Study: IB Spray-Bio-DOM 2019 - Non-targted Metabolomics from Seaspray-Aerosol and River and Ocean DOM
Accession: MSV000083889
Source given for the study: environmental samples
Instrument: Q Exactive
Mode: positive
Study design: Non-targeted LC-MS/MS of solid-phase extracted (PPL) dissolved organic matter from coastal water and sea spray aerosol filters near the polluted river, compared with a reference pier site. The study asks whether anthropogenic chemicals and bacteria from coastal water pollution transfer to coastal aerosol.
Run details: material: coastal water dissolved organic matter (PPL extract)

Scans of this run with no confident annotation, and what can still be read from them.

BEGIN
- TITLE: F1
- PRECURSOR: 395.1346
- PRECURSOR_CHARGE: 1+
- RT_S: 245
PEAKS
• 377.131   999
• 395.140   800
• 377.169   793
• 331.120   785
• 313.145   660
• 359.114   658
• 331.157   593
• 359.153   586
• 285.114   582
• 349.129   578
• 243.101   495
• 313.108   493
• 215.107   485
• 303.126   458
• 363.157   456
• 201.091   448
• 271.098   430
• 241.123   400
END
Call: Ion C19H23O9+, likely [M+H]+ of C19H22O9; structure open. (p = 0.90).
Peak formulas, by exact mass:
  m/z 201.091 C13H13O2+
  m/z 215.107 C14H15O2+
  m/z 241.123 C16H17O2+
  m/z 271.098 C16H15O4+
  m/z 285.114 C17H17O4+
  m/z 313.108 C18H17O5+ loss of CH6O4
  m/z 349.129 C18H21O7+ loss of CH2O2
  m/z 359.114 C19H19O7+ loss of 2 H2O

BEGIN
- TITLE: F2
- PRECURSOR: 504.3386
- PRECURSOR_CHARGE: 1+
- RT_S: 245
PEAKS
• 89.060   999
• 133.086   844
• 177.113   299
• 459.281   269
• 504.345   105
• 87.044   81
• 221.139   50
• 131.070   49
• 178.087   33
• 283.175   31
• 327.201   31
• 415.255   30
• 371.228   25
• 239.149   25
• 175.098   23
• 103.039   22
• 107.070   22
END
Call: Tentatively CCOCCOCCOCCOCCOCCOCCOCCOCCOCCOCCO (C22H46O11, [M+NH4]+). Likely class: Organooxygen compounds. (p = 0.64).
Peak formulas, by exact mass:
  m/z 87.044 C4H7O2+
  m/z 89.060 C4H9O2+
  m/z 131.070 C6H11O3+
  m/z 133.086 C6H13O3+
  m/z 177.113 C8H17O4+
  m/z 221.139 C10H21O5+
  m/z 459.281 C20H43O11+ loss of C2H7N
Ranked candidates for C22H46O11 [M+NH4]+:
  CCOCCOCCOCCOCCOCCOCCOCCOCCOCCOCCO: 64%
  OCCOCCOCCOCCOCCCCOCCOCCOCCOCCOCCO: 3%
  none of these: 33%

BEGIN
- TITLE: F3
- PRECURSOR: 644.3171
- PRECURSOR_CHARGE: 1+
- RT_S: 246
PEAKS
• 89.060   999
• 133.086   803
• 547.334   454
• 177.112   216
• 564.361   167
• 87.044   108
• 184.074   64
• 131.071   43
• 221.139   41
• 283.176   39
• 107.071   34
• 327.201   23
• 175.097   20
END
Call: Tentatively O=S(=O)(O)OCCOCCOCCOCCOCCOCCOCCOCCOCCOCCOCCOCCO (C24H50O16S, [M+NH4]+). (p = 0.64).
Peak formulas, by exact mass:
  m/z 87.044 C4H7O2+
  m/z 89.060 C4H9O2+
  m/z 131.071 C6H11O3+
  m/z 133.086 C6H13O3+
  m/z 177.112 C8H17O4+
  m/z 221.139 C10H21O5+
  m/z 547.334 C24H51O13+ loss of H3NO3S
Ranked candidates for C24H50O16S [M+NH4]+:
  O=S(=O)(O)OCCOCCOCCOCCOCCOCCOCCOCCOCCOCCOCCOCCO: 64%
  none of these: 36%

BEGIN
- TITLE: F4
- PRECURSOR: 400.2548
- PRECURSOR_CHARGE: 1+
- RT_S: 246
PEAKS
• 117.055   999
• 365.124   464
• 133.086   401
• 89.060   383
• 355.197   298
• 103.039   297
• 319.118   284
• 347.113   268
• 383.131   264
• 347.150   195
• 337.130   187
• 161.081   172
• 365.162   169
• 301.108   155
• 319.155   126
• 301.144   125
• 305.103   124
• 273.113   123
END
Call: Ion C17H38NO9+, likely [M+NH4]+ of C17H34O9; structure open.

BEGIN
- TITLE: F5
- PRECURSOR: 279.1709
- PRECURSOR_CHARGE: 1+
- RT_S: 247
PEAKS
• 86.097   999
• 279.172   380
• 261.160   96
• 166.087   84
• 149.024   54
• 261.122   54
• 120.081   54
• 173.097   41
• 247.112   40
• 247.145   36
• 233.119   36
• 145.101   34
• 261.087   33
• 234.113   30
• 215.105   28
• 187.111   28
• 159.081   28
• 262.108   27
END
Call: [M+H]+ of C15H22N2O3; a weak lead is H-Leu-Phe-OH, CC(C)CC(N)C(=O)NC(Cc1ccccc1)C(=O)O or something close to it. Likely class: Carboxylic acids and derivatives. (p = 0.58).
Peak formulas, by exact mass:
  m/z 86.097 C5H12N+
  m/z 120.081 C8H10N+
  m/z 149.024 C8H5O3+
  m/z 166.087 C9H12NO2+
  m/z 173.097 C12H13O+
  m/z 261.160 C15H21N2O2+ loss of H2O
  m/z 279.172 precursor
Ranked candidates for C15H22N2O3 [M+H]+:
  H-Leu-Phe-OH, CC(C)CC(N)C(=O)NC(Cc1ccccc1)C(=O)O: 26%
  H-Ile-Phe, CCC(C)C(N)C(=O)NC(Cc1ccccc1)C(=O)O: 7%
  none of these: 67%

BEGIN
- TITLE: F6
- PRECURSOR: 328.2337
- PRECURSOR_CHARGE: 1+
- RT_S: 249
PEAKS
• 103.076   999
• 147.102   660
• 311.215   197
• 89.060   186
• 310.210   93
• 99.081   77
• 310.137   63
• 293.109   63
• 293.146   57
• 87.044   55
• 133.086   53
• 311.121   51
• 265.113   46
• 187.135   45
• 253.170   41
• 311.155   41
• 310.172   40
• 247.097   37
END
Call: Tentatively COCCOCCOCCOCCOCCOCCOC (C14H30O7, [M+NH4]+). Likely class: Organooxygen compounds. This scan alone may not settle the call. (p = 0.51).
Peak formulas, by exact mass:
  m/z 87.044 C4H7O2+
  m/z 89.060 C4H9O2+
  m/z 99.081 C6H11O+
  m/z 103.076 C5H11O2+
  m/z 133.086 C6H13O3+
  m/z 147.102 C7H15O3+
Ranked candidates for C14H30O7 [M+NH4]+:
  COCCOCCOCCOCCOCCOCCOC: 51%
  none of these: 49%

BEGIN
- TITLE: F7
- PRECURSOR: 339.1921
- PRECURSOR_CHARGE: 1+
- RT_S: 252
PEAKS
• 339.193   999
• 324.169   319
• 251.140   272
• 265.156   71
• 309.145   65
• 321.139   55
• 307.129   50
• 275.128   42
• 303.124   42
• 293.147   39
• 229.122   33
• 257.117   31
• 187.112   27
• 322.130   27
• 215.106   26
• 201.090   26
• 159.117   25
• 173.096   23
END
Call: Tentative composition C17H27N2O5+. This scan alone may not settle the call. (p = 0.77).
Peak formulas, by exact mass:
  m/z 159.117 C12H15+
  m/z 173.096 C12H13O+
  m/z 187.112 C13H15O+
  m/z 229.122 C15H17O2+
  m/z 251.140 C13H19N2O3+ loss of C4H8O2
  m/z 257.117 C16H17O3+ loss of CH10N2O2
  m/z 265.156 C14H21N2O3+ loss of C3H6O2
  m/z 275.128 C16H19O4+ loss of CH8N2O
  m/z 309.145 C15H21N2O5+ loss of C2H6
  m/z 324.169 C16H24N2O5+•
  m/z 339.193 precursor

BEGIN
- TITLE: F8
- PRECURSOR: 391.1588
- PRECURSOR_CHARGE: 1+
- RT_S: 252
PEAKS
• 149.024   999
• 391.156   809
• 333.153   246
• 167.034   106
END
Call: Ranked ion formulas (unconfirmed): C15H28NaO10+ (score 0.23, explains 83%); C21H27O5S+ (score 0.09, explains 83%). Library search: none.

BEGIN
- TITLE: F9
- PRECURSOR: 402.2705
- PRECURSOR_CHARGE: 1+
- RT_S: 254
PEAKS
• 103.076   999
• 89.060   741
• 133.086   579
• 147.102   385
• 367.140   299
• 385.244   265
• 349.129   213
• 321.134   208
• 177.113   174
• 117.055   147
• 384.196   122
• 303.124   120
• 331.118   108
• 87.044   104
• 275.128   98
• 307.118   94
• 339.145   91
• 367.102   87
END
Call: [M+NH4]+ of C17H36O9; a weak lead is COCCOCCOCCOCCOCCOCCOCCOCCO or something close to it. (p = 0.52).
Peak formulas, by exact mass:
  m/z 87.044 C4H7O2+
  m/z 89.060 C4H9O2+
  m/z 103.076 C5H11O2+
  m/z 117.055 C5H9O3+
  m/z 133.086 C6H13O3+
  m/z 147.102 C7H15O3+
  m/z 177.113 C8H17O4+
  m/z 385.244 C17H37O9+ loss of NH3
Ranked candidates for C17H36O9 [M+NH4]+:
  COCCOCCOCCOCCOCCOCCOCCOCCO: 35%
  none of these: 65%

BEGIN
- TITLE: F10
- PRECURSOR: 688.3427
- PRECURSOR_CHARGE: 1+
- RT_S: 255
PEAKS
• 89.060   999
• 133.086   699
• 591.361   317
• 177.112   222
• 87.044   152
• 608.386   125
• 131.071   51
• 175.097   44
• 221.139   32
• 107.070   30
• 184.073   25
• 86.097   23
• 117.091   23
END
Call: Tentative composition C26H58NO17S+. (p = 0.61).
Peak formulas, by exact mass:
  m/z 87.044 C4H7O2+
  m/z 89.060 C4H9O2+
  m/z 131.071 C6H11O3+
  m/z 133.086 C6H13O3+
  m/z 175.097 C8H15O4+
  m/z 177.112 C8H17O4+
  m/z 591.361 C26H55O14+ loss of H3NO3S
Ranked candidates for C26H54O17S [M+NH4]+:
  O=S(=O)(O)OCCOCCOCCOCCOCCOCCOCCOCCOCCOCCOCCOCCOCCO: 49%
  none of these: 51%

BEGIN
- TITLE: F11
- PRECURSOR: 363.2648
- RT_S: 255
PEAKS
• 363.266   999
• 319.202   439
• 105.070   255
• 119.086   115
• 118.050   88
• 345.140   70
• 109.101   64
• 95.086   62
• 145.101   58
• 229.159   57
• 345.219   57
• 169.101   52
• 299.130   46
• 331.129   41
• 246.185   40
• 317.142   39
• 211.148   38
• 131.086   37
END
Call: Tentative composition C21H35N2O3+. (p = 0.78).
Peak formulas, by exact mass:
  m/z 95.086 C7H11+
  m/z 105.070 C8H9+
  m/z 109.101 C8H13+
  m/z 118.050 C4H8NO3+
  m/z 119.086 C9H11+
  m/z 131.086 C10H11+
  m/z 145.101 C11H13+
  m/z 169.101 C13H13+
  m/z 229.159 C16H21O+
  m/z 246.185 C16H24NO+
  m/z 319.202 C18H27N2O3+ loss of C3H8
  m/z 363.266 precursor

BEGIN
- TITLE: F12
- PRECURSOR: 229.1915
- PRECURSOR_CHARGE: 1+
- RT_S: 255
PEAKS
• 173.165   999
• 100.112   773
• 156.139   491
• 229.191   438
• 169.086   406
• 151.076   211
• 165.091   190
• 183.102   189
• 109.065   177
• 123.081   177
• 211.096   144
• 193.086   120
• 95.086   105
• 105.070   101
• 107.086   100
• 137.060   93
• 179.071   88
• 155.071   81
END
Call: Tentatively N-[6-(propanoylamino)hexyl]propanamide, CCC(=O)NCCCCCCNC(=O)CC (C12H24N2O2, [M+H]+). Likely class: Carboxylic acids and derivatives. (p = 0.53).
Peak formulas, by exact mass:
  m/z 95.086 C7H11+
  m/z 100.112 C6H14N+
  m/z 105.070 C8H9+
  m/z 107.086 C8H11+
  m/z 109.065 C7H9O+
  m/z 123.081 C8H11O+
  m/z 156.139 C9H18NO+ loss of C3H7NO
  m/z 173.165 C9H21N2O+ loss of C3H4O
  m/z 229.191 precursor
Ranked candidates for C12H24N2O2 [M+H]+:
  N-[6-(propanoylamino)hexyl]propanamide, CCC(=O)NCCCCCCNC(=O)CC: 53%
  none of these: 47%

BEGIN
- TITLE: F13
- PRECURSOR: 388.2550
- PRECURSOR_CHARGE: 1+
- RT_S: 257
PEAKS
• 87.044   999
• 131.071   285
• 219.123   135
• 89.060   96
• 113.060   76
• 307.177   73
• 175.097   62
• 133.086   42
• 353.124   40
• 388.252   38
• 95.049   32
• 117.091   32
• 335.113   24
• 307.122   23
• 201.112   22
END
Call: Tentatively Octaethylene glycol, OCCOCCOCCOCCOCCOCCOCCOCCO (C16H34O9, [M+NH4]+). Likely class: Organooxygen compounds. (p = 0.66).
Peak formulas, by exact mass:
  m/z 87.044 C4H7O2+
  m/z 89.060 C4H9O2+
  m/z 113.060 C6H9O2+
  m/z 131.071 C6H11O3+
  m/z 133.086 C6H13O3+
  m/z 175.097 C8H15O4+
  m/z 388.252 precursor
Ranked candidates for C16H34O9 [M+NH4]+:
  Octaethylene glycol, OCCOCCOCCOCCOCCOCCOCCOCCO: 66%
  none of these: 34%

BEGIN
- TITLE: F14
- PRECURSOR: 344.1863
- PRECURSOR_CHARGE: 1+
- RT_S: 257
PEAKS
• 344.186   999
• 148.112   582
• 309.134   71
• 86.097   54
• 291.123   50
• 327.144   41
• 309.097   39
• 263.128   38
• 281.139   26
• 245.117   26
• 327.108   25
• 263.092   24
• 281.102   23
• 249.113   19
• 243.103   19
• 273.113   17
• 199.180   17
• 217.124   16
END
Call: Tentative composition C20H26NO4+. (p = 0.85).
Peak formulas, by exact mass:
  m/z 86.097 C5H12N+
  m/z 148.112 C10H14N+
  m/z 245.117 C15H17O3+ loss of C5H9NO
  m/z 263.128 C15H19O4+ loss of C5H7N
  m/z 344.186 precursor

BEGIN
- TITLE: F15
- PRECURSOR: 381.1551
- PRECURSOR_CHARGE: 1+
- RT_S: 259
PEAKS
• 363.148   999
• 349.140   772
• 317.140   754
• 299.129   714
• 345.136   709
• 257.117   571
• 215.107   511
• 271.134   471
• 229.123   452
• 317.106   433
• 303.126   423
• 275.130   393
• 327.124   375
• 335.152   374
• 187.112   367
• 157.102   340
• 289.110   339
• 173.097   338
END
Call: Neutral losses: 3 H2O to 327.124. No confident formula. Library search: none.

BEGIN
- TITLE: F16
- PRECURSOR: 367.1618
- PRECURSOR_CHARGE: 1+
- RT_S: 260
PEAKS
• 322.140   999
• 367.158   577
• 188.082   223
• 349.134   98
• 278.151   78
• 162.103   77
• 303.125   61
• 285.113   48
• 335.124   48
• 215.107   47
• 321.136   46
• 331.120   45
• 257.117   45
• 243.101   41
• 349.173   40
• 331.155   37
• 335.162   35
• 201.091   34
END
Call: Neutral losses: CH3NO to 322.140. Fragments with one fitting formula: 162.103 C9H12N3+. Ranked ion formulas (unconfirmed): C16H23N4O6+ (score 0.18, explains 64%). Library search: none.

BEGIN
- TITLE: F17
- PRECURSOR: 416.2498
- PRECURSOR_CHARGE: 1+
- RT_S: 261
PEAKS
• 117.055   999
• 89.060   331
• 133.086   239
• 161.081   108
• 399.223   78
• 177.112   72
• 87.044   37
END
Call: [M+NH4]+ of C17H34O10; a weak lead is COC(=O)COCCOCCOCCOCCOCCOCCOCCO or something close to it. Likely class: Carboxylic acids and derivatives. (p = 0.52).
Peak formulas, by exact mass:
  m/z 89.060 C4H9O2+
  m/z 117.055 C5H9O3+
  m/z 133.086 C6H13O3+
  m/z 161.081 C7H13O4+
  m/z 177.112 C8H17O4+
  m/z 399.223 C17H35O10+ loss of NH3
Ranked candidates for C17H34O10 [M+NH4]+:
  COC(=O)COCCOCCOCCOCCOCCOCCOCCO: 38%
  none of these: 62%

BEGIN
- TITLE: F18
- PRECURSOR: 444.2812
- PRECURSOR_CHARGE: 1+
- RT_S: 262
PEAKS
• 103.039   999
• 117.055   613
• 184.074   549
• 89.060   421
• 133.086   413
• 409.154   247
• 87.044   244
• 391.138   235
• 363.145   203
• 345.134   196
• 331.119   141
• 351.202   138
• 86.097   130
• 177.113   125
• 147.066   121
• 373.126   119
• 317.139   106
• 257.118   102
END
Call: Fragments with one fitting formula: 147.066 C6H11O4+, 133.086 C6H13O3+, 117.055 C5H9O3+, 103.039 C4H7O3+, 89.060 C4H9O2+, 87.044 C4H7O2+, 86.097 C5H12N+. Possible markers: 133.086 (polyethylene glycol unit), 89.060 (polyethylene glycol unit). No confident formula. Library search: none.

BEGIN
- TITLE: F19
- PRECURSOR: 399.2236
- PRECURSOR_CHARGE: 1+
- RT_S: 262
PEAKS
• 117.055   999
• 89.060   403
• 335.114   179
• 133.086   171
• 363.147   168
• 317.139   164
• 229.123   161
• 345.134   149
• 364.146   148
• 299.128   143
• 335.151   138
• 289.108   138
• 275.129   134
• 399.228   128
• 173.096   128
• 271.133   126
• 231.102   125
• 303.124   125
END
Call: [M+H]+ of C17H34O10; a weak lead is COC(=O)COCCOCCOCCOCCOCCOCCOCCO or something close to it.

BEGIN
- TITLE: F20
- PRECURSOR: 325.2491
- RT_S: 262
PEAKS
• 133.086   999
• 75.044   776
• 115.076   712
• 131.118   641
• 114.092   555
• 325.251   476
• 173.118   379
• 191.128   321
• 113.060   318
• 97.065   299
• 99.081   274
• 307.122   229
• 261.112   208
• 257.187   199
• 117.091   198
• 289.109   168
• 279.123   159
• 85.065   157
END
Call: Tentative composition C18H33N2O3+. This scan alone may not settle the call. (p = 0.79).
Peak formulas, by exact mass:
  m/z 75.044 C3H7O2+
  m/z 85.065 C5H9O+
  m/z 97.065 C6H9O+
  m/z 99.081 C6H11O+
  m/z 113.060 C6H9O2+
  m/z 114.092 C6H12NO+
  m/z 115.076 C6H11O2+
  m/z 117.091 C6H13O2+
  m/z 131.118 C6H15N2O+
  m/z 173.118 C9H17O3+
  m/z 257.187 C13H25N2O3+ loss of C5H8
  m/z 325.251 precursor

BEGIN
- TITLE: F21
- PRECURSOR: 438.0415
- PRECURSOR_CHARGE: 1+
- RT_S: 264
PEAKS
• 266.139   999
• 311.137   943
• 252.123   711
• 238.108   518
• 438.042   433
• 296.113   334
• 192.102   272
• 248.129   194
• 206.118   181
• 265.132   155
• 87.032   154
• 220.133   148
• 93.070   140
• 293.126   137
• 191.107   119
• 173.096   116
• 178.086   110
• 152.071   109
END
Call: Fragments with one fitting formula: 152.071 C8H10NO2+, 93.070 C7H9+. No confident formula. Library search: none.

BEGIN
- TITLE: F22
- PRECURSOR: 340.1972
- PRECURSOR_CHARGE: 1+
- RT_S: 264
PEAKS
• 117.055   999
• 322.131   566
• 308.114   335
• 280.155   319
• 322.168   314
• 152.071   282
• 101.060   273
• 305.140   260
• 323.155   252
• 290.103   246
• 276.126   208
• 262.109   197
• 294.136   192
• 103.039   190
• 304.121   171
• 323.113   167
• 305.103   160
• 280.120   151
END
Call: The ion is C14H30NO8+. This scan alone may not settle the call. Some main peaks are unassigned, so the spectrum may be mixed.

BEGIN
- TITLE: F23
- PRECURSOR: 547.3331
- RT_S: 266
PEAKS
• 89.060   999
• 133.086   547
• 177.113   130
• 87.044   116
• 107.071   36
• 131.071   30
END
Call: [M+H]+ of C24H50O13, probably dodecaethylene glycol, OCCOCCOCCOCCOCCOCCOCCOCCOCCOCCOCCOCCO. Likely class: Organooxygen compounds. (p = 0.84).
Peak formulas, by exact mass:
  m/z 87.044 C4H7O2+
  m/z 89.060 C4H9O2+ (*CCOCCO)
  m/z 133.086 C6H13O3+ (*CCOCCOCCO)
  m/z 177.113 C8H17O4+ (*CCOCCOCCOCCO)
Ranked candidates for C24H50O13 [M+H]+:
  dodecaethylene glycol, OCCOCCOCCOCCOCCOCCOCCOCCOCCOCCOCCOCCO: 84%
  none of these: 16%

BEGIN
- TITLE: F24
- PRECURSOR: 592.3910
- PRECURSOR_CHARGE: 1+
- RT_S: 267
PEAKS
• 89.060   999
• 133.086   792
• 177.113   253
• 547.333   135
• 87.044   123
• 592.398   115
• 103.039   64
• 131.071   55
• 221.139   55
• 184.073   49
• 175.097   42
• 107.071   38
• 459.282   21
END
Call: Ion C26H58NO13+, likely [M+NH4]+ of C26H54O13; structure open. Likely class: Organooxygen compounds. (p = 0.76).
Peak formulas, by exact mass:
  m/z 87.044 C4H7O2+
  m/z 89.060 C4H9O2+
  m/z 103.039 C4H7O3+
  m/z 131.071 C6H11O3+
  m/z 133.086 C6H13O3+
  m/z 175.097 C8H15O4+
  m/z 177.113 C8H17O4+
  m/z 221.139 C10H21O5+
  m/z 547.333 C24H51O13+ loss of C2H7N
  m/z 592.398 precursor
Ranked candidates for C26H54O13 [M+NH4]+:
  CCOCCOCCOCCOCCOCCOCCOCCOCCOCCOCCOCCOCCO: 43%
  OCCOCCOCCOCCOCCOCCCCOCCOCCOCCOCCOCCOCCO: 5%
  none of these: 52%

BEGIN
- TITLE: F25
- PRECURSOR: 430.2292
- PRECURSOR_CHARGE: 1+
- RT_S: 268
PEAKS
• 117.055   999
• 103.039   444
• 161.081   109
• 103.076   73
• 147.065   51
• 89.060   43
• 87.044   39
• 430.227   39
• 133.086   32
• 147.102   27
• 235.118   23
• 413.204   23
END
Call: [M+NH4]+ of C17H32O11, probably COC(=O)COCCOCCOCCOCCOCCOCCOCC(=O)O. Likely class: Carboxylic acids and derivatives. (p = 0.74).
Peak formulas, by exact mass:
  m/z 89.060 C4H9O2+
  m/z 103.039 C4H7O3+
  m/z 103.076 C5H11O2+
  m/z 117.055 C5H9O3+ (*CCOCC(=O)OC)
  m/z 147.065 C6H11O4+
  m/z 161.081 C7H13O4+ (*CCOCCOCC(=O)OC)
  m/z 430.227 precursor
Ranked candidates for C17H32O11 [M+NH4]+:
  COC(=O)COCCOCCOCCOCCOCCOCCOCC(=O)O: 74%
  none of these: 26%
